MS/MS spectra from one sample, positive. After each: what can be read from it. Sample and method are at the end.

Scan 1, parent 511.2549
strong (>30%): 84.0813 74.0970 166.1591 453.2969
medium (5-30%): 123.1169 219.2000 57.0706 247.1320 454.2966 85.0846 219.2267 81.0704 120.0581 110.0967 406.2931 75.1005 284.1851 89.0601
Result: Low-mass fragments fit 166.1591 C11H20N+, 123.1169 C9H15+, 110.0967 C7H12N+, 89.0601 C4H9O2+, 84.0813 C5H10N+, 81.0704 C6H9+, 74.0970 C4H12N+. Commonly read as 84.0813 (lysine or pipecolate immonium), though other structures fit. Formula: undetermined. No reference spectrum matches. tR 6.8 min.

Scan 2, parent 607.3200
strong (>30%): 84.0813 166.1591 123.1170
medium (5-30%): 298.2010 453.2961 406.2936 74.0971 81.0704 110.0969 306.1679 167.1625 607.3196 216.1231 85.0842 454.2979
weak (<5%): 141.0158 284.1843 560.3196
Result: Low-mass fragments fit 166.1591 C11H20N+, 123.1170 C9H15+, 110.0969 C7H12N+, 84.0813 C5H10N+, 81.0704 C6H9+, 74.0971 C4H12N+. Commonly read as 84.0813 (lysine or pipecolate immonium), though other structures fit. Formula: undetermined. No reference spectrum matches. tR 6.9 min.

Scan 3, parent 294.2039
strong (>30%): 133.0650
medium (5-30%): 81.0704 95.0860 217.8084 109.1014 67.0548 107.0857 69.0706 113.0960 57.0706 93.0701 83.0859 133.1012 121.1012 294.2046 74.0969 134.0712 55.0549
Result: Low-mass fragments fit 109.1014 C8H13+, 95.0860 C7H11+, 93.0701 C7H9+, 83.0859 C6H11+, 81.0704 C6H9+, 74.0969 C4H12N+, 67.0548 C5H7+. Formula: undetermined. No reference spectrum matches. tR 6.8 min.

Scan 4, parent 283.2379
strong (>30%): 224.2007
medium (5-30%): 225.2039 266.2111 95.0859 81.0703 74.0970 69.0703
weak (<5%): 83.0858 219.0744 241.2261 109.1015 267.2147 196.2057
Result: Ion C16H31N2O2+, likely [M+H]+ of C16H30N2O2; structure open. (p = 0.81). tR 7.0 min.
Fragment ions: m/z 69.0703 C5H9+ | m/z 74.0970 C4H12N+ | m/z 81.0703 C6H9+ | m/z 83.0858 C6H11+ | m/z 95.0859 C7H11+ | m/z 109.1015 C8H13+ | m/z 224.2007 C14H26NO+ (loss of C2H5NO)

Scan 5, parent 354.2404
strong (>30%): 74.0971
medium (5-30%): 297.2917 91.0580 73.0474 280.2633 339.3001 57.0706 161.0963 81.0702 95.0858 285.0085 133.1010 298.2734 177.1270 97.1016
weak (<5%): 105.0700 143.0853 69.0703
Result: Low-mass fragments fit 161.0963 C11H13O+, 97.1016 C7H13+, 95.0858 C7H11+, 81.0702 C6H9+, 74.0971 C4H12N+. Ranked ion formulas (unconfirmed): C16H37NO5P+ (43% of fragment height). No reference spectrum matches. tR 6.9 min.

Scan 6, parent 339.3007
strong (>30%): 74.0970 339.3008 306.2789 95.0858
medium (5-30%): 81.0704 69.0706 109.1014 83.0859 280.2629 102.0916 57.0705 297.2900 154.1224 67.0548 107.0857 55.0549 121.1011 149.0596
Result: Low-mass fragments fit 121.1011 C9H13+, 109.1014 C8H13+, 107.0857 C8H11+, 102.0916 C5H12NO+, 95.0858 C7H11+, 83.0859 C6H11+, 81.0704 C6H9+, 74.0970 C4H12N+, 69.0706 C5H9+, 67.0548 C5H7+, 57.0705 C4H9+. Formula: undetermined. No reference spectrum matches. tR 6.8 min.

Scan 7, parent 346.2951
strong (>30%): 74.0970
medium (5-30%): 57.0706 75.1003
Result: Ion formula probably C19H40NO4+. (p = 0.78). tR 6.8 min.
Fragment ions: m/z 57.0706 C4H9+ | m/z 74.0970 C4H12N+

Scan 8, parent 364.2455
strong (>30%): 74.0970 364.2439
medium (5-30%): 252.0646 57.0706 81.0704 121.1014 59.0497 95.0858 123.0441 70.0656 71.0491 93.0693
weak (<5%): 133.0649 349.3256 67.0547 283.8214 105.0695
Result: Ion formula probably C19H35NNaO4+. Another ion of the same compound would help confirm this. (p = 0.77). tR 6.7 min.
Fragment ions: m/z 57.0706 C4H9+ | m/z 59.0497 C3H7O+ | m/z 67.0547 C5H7+ | m/z 70.0656 C4H8N+ | m/z 71.0491 C4H7O+ | m/z 74.0970 C4H12N+ | m/z 81.0704 C6H9+ | m/z 93.0693 C7H9+ | m/z 95.0858 C7H11+ | m/z 105.0695 C8H9+ | m/z 121.1014 C9H13+ | m/z 123.0441 C7H7O2+ | m/z 133.0649 C9H9O+ | m/z 364.2439 C19H35NNaO4+ (precursor)

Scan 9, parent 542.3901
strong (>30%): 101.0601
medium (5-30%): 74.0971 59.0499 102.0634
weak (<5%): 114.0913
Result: Low-mass fragments fit 101.0601 C5H9O2+, 74.0971 C4H12N+. Ranked ion formulas (unconfirmed): C26H56NO10+ (58% of fragment height). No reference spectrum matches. tR 7.0 min.

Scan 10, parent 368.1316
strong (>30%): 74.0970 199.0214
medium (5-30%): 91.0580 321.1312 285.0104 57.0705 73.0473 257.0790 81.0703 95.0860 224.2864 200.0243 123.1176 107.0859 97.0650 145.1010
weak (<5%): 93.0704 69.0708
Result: Low-mass fragments fit 123.1176 C9H15+, 107.0859 C8H11+, 97.0650 C6H9O+, 95.0860 C7H11+, 81.0703 C6H9+, 74.0970 C4H12N+, 57.0705 C4H9+. Ranked ion formulas (unconfirmed): C21H22NO3S+ (66% of fragment height); C15H23NNaO8+ (68% of fragment height). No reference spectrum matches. tR 6.7 min.

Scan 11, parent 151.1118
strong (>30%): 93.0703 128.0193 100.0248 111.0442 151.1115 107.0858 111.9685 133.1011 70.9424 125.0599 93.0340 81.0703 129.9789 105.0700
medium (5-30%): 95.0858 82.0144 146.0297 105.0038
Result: Ion formula probably C10H15O+. Possibly formed in the source. tR 7.0 min.

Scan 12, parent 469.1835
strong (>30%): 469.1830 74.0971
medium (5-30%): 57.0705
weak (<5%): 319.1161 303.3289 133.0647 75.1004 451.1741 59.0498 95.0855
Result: Low-mass fragments fit 74.0971 C4H12N+, 57.0705 C4H9+. Formula: undetermined. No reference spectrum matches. tR 6.8 min.

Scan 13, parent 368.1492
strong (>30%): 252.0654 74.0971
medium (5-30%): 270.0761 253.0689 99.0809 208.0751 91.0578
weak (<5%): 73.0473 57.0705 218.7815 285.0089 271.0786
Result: Ion formula probably C21H22NO5+. Another ion of the same compound would help confirm this. (p = 0.88). tR 6.8 min.
Fragment ions: m/z 57.0705 C4H9+ | m/z 74.0971 C4H12N+ | m/z 99.0809 C6H11O+ | m/z 252.0654 C15H10NO3+ | m/z 270.0761 C15H12NO4+ (loss of C6H10O)

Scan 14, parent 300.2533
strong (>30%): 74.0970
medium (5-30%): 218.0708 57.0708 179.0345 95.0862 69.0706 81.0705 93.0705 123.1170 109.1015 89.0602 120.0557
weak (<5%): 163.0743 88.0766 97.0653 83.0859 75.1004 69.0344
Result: Ion C17H34NO3+, likely [M+H]+ of C17H33NO3; structure open. (p = 0.83). tR 6.7 min.
Fragment ions: m/z 57.0708 C4H9+ | m/z 69.0344 C4H5O+ | m/z 69.0706 C5H9+ | m/z 74.0970 C4H12N+ | m/z 81.0705 C6H9+ | m/z 83.0859 C6H11+ | m/z 88.0766 C4H10NO+ | m/z 93.0705 C7H9+ | m/z 95.0862 C7H11+ | m/z 97.0653 C6H9O+ | m/z 109.1015 C8H13+ | m/z 123.1170 C9H15+

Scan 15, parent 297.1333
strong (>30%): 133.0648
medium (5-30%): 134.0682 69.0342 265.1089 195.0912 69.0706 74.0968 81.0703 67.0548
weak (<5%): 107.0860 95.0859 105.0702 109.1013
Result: Ion C15H21O6+, likely [M+H]+ of C15H20O6; structure open. (p = 0.81). tR 6.8 min.
Fragment ions: m/z 67.0548 C5H7+ | m/z 69.0342 C4H5O+ | m/z 69.0706 C5H9+ | m/z 81.0703 C6H9+ | m/z 95.0859 C7H11+ | m/z 107.0860 C8H11+ | m/z 133.0648 C9H9O+ | m/z 265.1089 C14H17O5+ (loss of CH4O)

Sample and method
Source given for the study: environmental samples
Acquired on: Q Exactive HF
Preparation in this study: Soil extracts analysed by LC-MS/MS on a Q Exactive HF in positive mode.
Sample metadata: method: positive mode LC-MS/MS, Q Exactive HF; material: forest soil; setting: forest
Data set: Tuebingen Forest Soil Meta-Metabolome
Keywords: Soil, Meta-Metabolome
